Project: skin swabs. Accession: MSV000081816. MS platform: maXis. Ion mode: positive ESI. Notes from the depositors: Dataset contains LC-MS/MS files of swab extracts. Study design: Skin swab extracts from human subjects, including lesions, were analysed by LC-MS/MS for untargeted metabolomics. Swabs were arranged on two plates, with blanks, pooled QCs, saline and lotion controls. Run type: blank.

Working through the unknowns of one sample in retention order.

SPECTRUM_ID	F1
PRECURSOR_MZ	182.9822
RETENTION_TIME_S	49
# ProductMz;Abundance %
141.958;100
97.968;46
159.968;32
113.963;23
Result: Likely inorganic or metal-containing ion. Confidence 0.80.

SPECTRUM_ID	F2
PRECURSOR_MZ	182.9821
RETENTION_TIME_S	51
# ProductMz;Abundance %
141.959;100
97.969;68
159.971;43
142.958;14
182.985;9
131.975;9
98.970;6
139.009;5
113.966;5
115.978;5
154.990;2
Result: Likely inorganic or metal-containing ion. Confidence 0.80.

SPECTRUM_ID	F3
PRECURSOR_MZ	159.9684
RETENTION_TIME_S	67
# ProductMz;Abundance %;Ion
141.960;100;C4NO3S+ (loss of H2O)
97.970;40;C3NOS+ (loss of CH2O3)
100.933;16;
113.961;15;
128.936;13;
159.972;13;
142.961;11;
Result: Ion formula probably C4H2NO4S+. Confidence 0.82.

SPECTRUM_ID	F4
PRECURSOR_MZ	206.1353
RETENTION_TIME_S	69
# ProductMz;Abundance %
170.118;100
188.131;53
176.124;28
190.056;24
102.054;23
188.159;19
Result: Losses from the precursor: CH2O to 176.124. No confident formula. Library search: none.

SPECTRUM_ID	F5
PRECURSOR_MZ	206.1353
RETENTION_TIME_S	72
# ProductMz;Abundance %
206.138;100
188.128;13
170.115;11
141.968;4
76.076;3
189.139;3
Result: Losses from the precursor: 2 H2O to 170.115. No confident formula. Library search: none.

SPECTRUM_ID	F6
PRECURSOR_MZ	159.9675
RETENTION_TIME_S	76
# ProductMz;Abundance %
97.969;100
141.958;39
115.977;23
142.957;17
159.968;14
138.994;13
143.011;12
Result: Likely inorganic or metal-containing ion. This scan alone may not settle the call. Confidence 0.76.

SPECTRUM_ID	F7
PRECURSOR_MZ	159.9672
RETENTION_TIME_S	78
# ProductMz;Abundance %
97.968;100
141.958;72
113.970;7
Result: Likely inorganic or metal-containing ion. This scan alone may not settle the call. Confidence 0.77.

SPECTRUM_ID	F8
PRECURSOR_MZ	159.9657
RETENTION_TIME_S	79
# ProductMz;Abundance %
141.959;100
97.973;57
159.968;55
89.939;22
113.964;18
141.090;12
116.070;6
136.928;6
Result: Likely inorganic or metal-containing ion. This scan alone may not settle the call. Confidence 0.70.

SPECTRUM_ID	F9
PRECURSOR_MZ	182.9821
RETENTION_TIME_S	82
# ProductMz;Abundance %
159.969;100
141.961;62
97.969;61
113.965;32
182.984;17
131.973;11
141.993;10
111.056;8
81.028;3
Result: Likely inorganic or metal-containing ion. Confidence 0.80.

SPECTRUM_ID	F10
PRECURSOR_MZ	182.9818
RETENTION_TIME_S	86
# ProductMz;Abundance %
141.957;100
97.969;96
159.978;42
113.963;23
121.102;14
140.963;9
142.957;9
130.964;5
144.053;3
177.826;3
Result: Likely inorganic or metal-containing ion. Confidence 0.80.

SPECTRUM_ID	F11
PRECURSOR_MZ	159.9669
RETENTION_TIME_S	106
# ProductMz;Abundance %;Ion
141.961;100;C4NO3S+ (loss of H2O)
159.968;51;precursor
97.971;51;C3NOS+ (loss of CH2O3)
113.964;16;C3NO2S+ (loss of CH2O2)
146.964;3;
154.993;3;
Result: Ion formula probably C4H2NO4S+. Confidence 0.82.

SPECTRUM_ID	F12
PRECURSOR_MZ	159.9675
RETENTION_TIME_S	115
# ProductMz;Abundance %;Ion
141.959;100;C4NO3S+ (loss of H2O)
97.969;44;C3NOS+ (loss of CH2O3)
139.001;29;
159.965;27;
137.981;21;
140.967;20;
113.964;15;C3NO2S+ (loss of CH2O2)
98.062;7;
Result: Ion formula probably C4H2NO4S+. Confidence 0.82.

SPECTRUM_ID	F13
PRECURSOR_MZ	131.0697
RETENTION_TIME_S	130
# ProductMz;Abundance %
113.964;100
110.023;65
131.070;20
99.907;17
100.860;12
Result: Ion formula probably C6H11O3+. Some main peaks are unassigned, so the spectrum may be mixed.

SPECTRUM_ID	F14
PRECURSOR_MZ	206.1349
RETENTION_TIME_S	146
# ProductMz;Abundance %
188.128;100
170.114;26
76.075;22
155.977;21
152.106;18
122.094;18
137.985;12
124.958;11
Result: Losses from the precursor: 2 H2O to 170.114. No confident formula. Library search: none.

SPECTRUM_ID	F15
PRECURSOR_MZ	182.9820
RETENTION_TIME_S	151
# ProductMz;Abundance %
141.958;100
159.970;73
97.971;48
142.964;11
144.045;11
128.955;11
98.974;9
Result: Likely inorganic or metal-containing ion. Confidence 0.80.

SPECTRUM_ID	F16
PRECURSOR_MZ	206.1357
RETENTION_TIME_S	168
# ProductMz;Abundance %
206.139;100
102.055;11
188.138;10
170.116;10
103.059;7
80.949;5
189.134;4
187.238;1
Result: Losses from the precursor: 2 H2O to 170.116. No confident formula. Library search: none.

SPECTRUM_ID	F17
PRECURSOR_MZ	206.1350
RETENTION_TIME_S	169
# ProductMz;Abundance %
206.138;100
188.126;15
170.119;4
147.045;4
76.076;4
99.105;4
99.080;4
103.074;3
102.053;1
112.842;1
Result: No confident formula. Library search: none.

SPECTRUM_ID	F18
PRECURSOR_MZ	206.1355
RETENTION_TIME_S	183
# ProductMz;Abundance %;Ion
188.130;100;C9H18NO3+ (loss of H2O)
170.118;86;C9H16NO2+ (loss of 2 H2O)
102.054;26;C4H8NO2+
187.107;25;
164.959;13;
76.078;8;
Result: [M+H]+ of C9H19NO4; a weak lead is Dexpanthenol, CC(C)(CO)C(O)C(=O)NCCCO or something close to it. Confidence 0.65.
Possible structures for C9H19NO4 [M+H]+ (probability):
- Dexpanthenol, CC(C)(CO)C(O)C(=O)NCCCO 0.18
- not listed 0.82

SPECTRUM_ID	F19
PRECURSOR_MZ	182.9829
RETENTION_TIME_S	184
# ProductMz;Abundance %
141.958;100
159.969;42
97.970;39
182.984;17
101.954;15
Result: Likely inorganic or metal-containing ion. This scan alone may not settle the call. Confidence 0.72.

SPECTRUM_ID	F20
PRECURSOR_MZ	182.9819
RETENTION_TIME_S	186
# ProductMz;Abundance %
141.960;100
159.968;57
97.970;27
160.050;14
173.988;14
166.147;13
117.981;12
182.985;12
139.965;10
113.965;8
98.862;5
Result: Likely inorganic or metal-containing ion. Confidence 0.80.

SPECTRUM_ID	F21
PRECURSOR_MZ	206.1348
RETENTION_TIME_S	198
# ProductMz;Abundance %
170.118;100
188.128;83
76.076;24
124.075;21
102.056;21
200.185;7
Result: No confident formula. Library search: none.

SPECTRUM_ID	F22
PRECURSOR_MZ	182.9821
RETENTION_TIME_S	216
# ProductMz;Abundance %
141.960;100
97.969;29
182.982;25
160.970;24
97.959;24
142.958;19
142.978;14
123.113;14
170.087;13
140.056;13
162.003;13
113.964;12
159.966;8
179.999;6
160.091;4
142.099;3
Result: Likely inorganic or metal-containing ion. This scan alone may not settle the call. Confidence 0.78.

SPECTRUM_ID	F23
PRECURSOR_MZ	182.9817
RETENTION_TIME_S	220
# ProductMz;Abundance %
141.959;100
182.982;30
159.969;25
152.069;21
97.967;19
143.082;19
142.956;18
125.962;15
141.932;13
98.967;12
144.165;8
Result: Likely inorganic or metal-containing ion. Confidence 0.80.

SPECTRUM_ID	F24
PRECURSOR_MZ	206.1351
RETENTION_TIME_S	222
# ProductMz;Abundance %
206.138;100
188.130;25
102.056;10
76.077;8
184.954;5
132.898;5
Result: No confident formula. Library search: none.

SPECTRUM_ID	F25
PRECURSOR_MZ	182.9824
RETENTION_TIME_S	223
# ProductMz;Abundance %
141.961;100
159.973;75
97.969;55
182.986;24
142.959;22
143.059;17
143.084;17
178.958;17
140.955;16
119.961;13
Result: Likely inorganic or metal-containing ion. Confidence 0.80.
